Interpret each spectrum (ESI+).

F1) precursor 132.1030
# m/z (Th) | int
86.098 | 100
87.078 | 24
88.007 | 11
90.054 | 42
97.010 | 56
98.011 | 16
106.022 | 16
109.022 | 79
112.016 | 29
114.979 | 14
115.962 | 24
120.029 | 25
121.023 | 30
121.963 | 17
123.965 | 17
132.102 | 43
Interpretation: C6H14NO2+; most likely C6H13NO2 as [M+H]+. No structure assigned. Some main peaks are unassigned, so the spectrum may be mixed. RT = 10.8 min

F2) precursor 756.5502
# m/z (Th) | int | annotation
86.097 | 8 | C5H12N+
125.001 | 6 | C2H6O4P+
133.104 | 4 | 
146.983 | 31 | 
147.989 | 4 | 
164.994 | 4 | C4H6O5P+
184.076 | 74 | 
365.306 | 7 | C23H41O3+
367.318 | 6 | 
390.273 | 3 | 
390.304 | 3 | 
478.331 | 3 | C24H49NO6P+
500.312 | 3 | 
551.502 | 17 | 
552.507 | 6 | 
573.488 | 22 | 
574.489 | 6 | 
577.523 | 4 | C37H69O4+ loss of C5H10NO4P
613.555 | 8 | 
697.479 | 22 | C39H70O8P+ loss of C3H9N
698.480 | 12 | C38H69NO8P+ loss of C4H10
712.392 | 3 | 
753.589 | 7 | 
754.012 | 4 | 
754.475 | 3 | 
754.569 | 15 | 
754.700 | 3 | 
756.553 | 100 | C42H79NO8P+ (precursor)
Interpretation: Tentatively the lipid PC 34:3 (C42H78NO8P, [M+H]+). This scan alone may not settle the call. (p = 0.60). RT = 11.0 min

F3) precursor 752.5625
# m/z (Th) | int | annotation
81.034 | 9 | C5H5O+
87.047 | 7 | 
95.088 | 7 | 
117.070 | 10 | C9H9+
120.967 | 10 | C2H2O4P+
123.120 | 7 | 
133.101 | 7 | C10H13+
161.136 | 6 | 
164.011 | 12 | C4H7NO4P+
174.972 | 6 | 
184.076 | 100 | 
185.077 | 10 | 
294.315 | 7 | C20H40N+
298.361 | 7 | 
307.299 | 8 | C21H39O+
361.278 | 33 | C23H37O3+
362.284 | 10 | 
392.295 | 16 | 
588.545 | 7 | C35H75NO3P+ loss of C8H4O4
611.552 | 16 | C38H76O3P+ loss of C5H3NO4
612.542 | 7 | C40H70NO3+ loss of C3H9O4P
613.561 | 8 | C41H73O3+ loss of C2H6NO4P
707.501 | 7 | C41H72O7P+ loss of C2H7N
748.515 | 8 | 
748.581 | 9 | 
749.562 | 6 | 
750.544 | 77 | 
752.557 | 50 | C43H79NO7P+ (precursor)
Interpretation: Ion formula probably C43H79NO7P+. Likely class: Glycerophospholipids. (p = 0.58). RT = 10.4 min

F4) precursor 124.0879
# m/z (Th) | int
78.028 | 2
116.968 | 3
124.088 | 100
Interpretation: Ion formula probably C6H10N3+. This scan alone may not settle the call. RT = 11.0 min

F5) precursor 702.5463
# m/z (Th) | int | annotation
121.101 | 4 | 
125.002 | 6 | C2H6O4P+
165.165 | 4 | 
184.076 | 100 | 
185.084 | 4 | 
252.275 | 5 | 
264.269 | 35 | C18H34N+
265.257 | 5 | 
265.275 | 5 | 
279.273 | 4 | 
282.280 | 6 | C18H36NO+
311.260 | 4 | 
313.271 | 16 | 
314.280 | 5 | 
339.249 | 3 | 
339.290 | 56 | C21H39O3+
340.296 | 16 | 
364.261 | 18 | C18H39NO4P+
390.283 | 3 | 
462.296 | 5 | C23H45NO6P+
520.518 | 9 | 
521.511 | 7 | C38H65+ loss of CH12NO7P
561.525 | 23 | C37H69O3+ loss of C2H8NO4P
562.526 | 6 | 
682.565 | 18 | 
683.564 | 5 | 
698.957 | 5 | 
702.545 | 54 | C39H77NO7P+ (precursor)
Interpretation: Ion formula probably C39H77NO7P+. Likely class: Glycerophospholipids. (p = 0.79). RT = 10.5 min

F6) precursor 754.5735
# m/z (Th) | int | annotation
97.067 | 9 | 
123.118 | 11 | C9H15+
184.076 | 100 | 
229.167 | 10 | 
306.289 | 9 | 
330.284 | 9 | C22H36NO+
361.275 | 23 | C23H37O3+
365.302 | 28 | 
366.326 | 13 | 
367.318 | 29 | 
390.280 | 16 | 
392.290 | 9 | C20H43NO4P+
393.292 | 11 | 
571.536 | 11 | 
588.548 | 12 | 
610.519 | 10 | 
613.559 | 56 | C41H73O3+ loss of C2H8NO4P
614.566 | 32 | C37H77NO3P+ loss of C6H4O4
694.477 | 10 | 
694.516 | 9 | C40H73NO6P+ loss of C3H8O
695.506 | 9 | C40H72O7P+ loss of C3H9N
709.388 | 13 | 
710.381 | 24 | 
711.369 | 15 | 
712.384 | 15 | 
750.549 | 9 | 
752.570 | 45 | 
754.582 | 54 | C43H81NO7P+ (precursor)
Interpretation: Ion formula probably C43H81NO7P+. (p = 0.58). RT = 10.9 min

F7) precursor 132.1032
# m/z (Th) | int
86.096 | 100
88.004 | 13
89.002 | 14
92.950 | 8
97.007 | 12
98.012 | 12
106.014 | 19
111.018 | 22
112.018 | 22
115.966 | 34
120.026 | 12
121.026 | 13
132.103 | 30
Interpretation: [M+H]+ of C6H13NO2; a weak lead is Leucine, CC(C)CC(N)C(=O)O or something close to it. Some main peaks are unassigned, so the spectrum may be mixed. RT = 10.3 min

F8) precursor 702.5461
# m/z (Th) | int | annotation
83.087 | 2 | 
125.001 | 4 | 
135.124 | 3 | 
184.075 | 100 | 
185.076 | 5 | 
264.272 | 18 | C18H34N+
265.268 | 3 | 
266.286 | 5 | C18H36N+
282.277 | 4 | 
311.264 | 3 | 
313.275 | 13 | C19H37O3+
339.293 | 31 | C21H39O3+
340.293 | 9 | 
364.218 | 2 | 
364.267 | 12 | 
365.269 | 3 | 
390.282 | 6 | C20H41NO4P+
462.293 | 3 | 
520.511 | 5 | C34H66NO2+ loss of C5H11O5P
561.529 | 14 | C37H69O3+ loss of C2H8NO4P
562.532 | 5 | 
682.561 | 5 | 
683.555 | 3 | 
698.951 | 5 | 
702.545 | 35 | C39H77NO7P+ (precursor)
Interpretation: Ion formula probably C39H77NO7P+. Likely class: Glycerophospholipids. (p = 0.79). RT = 10.5 min

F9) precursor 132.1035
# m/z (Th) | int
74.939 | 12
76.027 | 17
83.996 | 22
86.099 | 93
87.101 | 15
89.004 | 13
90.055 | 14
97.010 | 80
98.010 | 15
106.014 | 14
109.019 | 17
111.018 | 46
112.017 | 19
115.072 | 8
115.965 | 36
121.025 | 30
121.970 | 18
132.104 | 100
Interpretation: The ion is C6H14NO2+. RT = 10.3 min

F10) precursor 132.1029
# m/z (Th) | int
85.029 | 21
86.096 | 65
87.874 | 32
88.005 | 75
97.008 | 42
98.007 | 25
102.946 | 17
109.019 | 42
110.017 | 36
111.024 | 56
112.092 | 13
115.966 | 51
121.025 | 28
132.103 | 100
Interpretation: The ion is C6H14NO2+. Some main peaks are unassigned, so the spectrum may be mixed. RT = 10.3 min

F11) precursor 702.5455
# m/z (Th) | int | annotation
81.070 | 3 | 
86.096 | 3 | 
125.002 | 5 | C2H6O4P+
184.075 | 100 | 
185.077 | 6 | 
239.240 | 2 | 
264.270 | 7 | C18H34N+
279.271 | 3 | 
311.262 | 4 | 
313.276 | 5 | C19H37O3+
339.291 | 21 | C21H39O3+
340.298 | 9 | 
364.260 | 9 | C18H39NO4P+
462.297 | 5 | C23H45NO6P+
520.520 | 2 | 
561.526 | 11 | C37H69O3+ loss of C2H8NO4P
562.520 | 4 | 
682.560 | 4 | 
683.560 | 2 | 
698.963 | 3 | 
699.518 | 2 | 
702.541 | 24 | C39H77NO7P+ (precursor)
Interpretation: Ion formula probably C39H77NO7P+. Likely class: Glycerophospholipids. (p = 0.74). RT = 10.5 min

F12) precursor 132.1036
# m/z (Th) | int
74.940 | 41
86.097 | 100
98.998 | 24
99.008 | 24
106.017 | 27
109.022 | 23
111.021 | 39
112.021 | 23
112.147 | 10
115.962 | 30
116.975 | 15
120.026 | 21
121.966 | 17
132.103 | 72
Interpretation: The ion is C6H14NO2+. This scan alone may not settle the call. RT = 10.4 min

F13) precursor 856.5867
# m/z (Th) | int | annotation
85.102 | 4 | C6H13+
86.096 | 6 | C5H12N+
119.087 | 4 | C9H11+
120.968 | 6 | C2H2O4P+
121.101 | 6 | 
131.088 | 5 | 
146.984 | 20 | 
175.134 | 5 | C9H19O3+
184.074 | 27 | 
208.000 | 51 | 
305.979 | 6 | 
313.277 | 4 | C19H37O3+
599.422 | 5 | 
599.502 | 45 | 
600.501 | 22 | 
651.525 | 18 | 
671.497 | 18 | 
672.506 | 5 | 
673.521 | 30 | 
674.519 | 16 | 
797.516 | 25 | C45H75NaO8P+ loss of C3H9N
798.511 | 8 | C44H74NNaO8P+ loss of C4H10
852.540 | 8 | 
852.629 | 5 | 
853.476 | 5 | 
853.541 | 8 | 
854.589 | 5 | 
856.581 | 100 | C48H84NNaO8P+ (precursor)
Interpretation: C48H84NNaO8P+; most likely C48H84NO8P as [M+Na]+. No structure assigned. Likely class: Glycerophospholipids. (p = 0.74). RT = 10.5 min

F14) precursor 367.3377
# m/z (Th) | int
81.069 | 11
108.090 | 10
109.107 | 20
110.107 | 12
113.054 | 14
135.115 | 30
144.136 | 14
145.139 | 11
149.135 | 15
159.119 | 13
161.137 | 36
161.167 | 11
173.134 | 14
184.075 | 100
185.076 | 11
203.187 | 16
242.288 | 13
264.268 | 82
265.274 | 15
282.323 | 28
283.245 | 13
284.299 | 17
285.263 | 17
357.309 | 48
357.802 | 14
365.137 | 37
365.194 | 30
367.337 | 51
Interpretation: By mass alone: 161.167 C8H21N2O+. RT = 10.3 min

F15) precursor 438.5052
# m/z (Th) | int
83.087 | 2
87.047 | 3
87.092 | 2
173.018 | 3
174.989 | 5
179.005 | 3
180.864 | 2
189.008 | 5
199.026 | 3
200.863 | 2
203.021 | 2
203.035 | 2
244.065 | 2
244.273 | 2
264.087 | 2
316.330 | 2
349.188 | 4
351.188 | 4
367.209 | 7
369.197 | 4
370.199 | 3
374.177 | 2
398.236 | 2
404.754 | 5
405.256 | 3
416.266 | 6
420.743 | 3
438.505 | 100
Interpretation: By mass alone: 87.092 C4H11N2+, 83.087 C6H11+. RT = 11.0 min

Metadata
Sample origin: Mus musculus
Mass spectrometer: maXis
Treatment: poly I:C, Streptococcus
Material: brain
Project: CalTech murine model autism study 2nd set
